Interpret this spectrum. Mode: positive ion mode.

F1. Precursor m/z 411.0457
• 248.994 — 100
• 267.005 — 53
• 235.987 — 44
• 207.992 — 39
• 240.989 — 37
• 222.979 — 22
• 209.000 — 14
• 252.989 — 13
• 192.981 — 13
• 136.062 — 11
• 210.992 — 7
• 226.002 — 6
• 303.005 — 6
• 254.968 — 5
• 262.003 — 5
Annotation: Likely metal adduct ion. Estimated probability 0.58. Retention time: 143 s.

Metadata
Organism or sample type: Solanum lycopersicum
MS platform: Q Exactive
Sample metadata: method: Scherzo column, positive ESI, Q Exactive; extract: methanol-water (1:1); material: Endocarp
Dataset: Tomato Endophyte Positive Mode
